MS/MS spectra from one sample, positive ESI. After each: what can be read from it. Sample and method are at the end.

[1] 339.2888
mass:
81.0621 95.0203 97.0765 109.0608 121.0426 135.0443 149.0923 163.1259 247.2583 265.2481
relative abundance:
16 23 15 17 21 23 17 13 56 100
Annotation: The ion is C21H39O3+. This scan alone may not settle the call. RT 3480 s.

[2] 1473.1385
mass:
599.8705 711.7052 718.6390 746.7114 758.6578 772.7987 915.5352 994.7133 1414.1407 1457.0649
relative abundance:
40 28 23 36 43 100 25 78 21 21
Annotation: Ion formula probably C82H160N3O14P2+. Another ion of the same compound would help confirm this. Some main peaks are unassigned, so the spectrum may be mixed. RT 3483 s.

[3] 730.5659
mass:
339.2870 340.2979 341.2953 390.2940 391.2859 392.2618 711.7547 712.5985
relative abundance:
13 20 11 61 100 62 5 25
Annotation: Tentatively the lipid PE 36:1 (C41H80NO8P, [M+H-H2O]+). What was isolated is the M+2 isotope of that ion. RT 3484 s.

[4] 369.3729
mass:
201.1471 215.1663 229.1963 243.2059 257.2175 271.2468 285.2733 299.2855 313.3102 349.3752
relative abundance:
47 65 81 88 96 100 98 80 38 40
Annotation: Ion formula probably C24H49O2+. Some main peaks are unassigned, so the spectrum may be mixed. RT 3487 s.

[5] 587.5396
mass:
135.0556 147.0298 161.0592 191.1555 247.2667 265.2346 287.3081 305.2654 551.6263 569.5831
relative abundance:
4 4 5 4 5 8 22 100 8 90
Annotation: Ion formula probably C39H71O3+. This scan alone may not settle the call. Some main peaks are unassigned, so the spectrum may be mixed. RT 3490 s.

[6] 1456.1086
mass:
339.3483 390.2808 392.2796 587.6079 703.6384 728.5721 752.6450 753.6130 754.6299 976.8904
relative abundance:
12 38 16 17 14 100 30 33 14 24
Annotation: Ion formula probably C82H157N2O14P2+. Another ion of the same compound would help confirm this. Some main peaks are unassigned, so the spectrum may be mixed. RT 3491 s.

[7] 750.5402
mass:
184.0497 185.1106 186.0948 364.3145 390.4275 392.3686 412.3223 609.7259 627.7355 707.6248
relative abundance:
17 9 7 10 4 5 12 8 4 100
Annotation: Ion formula probably C41H78NNaO7P+. This scan alone may not settle the call. Some main peaks are unassigned, so the spectrum may be mixed. RT 3495 s.

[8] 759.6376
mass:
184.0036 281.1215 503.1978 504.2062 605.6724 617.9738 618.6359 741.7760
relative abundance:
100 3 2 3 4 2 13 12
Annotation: Ion formula probably C43H88N2O6P+. This scan alone may not settle the call. RT 3498 s.

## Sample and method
Organism: Homo sapiens
Mass spectrometer: LTQ Orbitrap Velos
Study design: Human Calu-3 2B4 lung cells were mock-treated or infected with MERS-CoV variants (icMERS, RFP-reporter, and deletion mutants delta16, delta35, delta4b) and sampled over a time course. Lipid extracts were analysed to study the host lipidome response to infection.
Method: lipidomics, positive mode
Treatment: MERS-CoV delta16 mutant infection
Time: 18 hours
Material: Calu-3 2B4 cells
Dataset: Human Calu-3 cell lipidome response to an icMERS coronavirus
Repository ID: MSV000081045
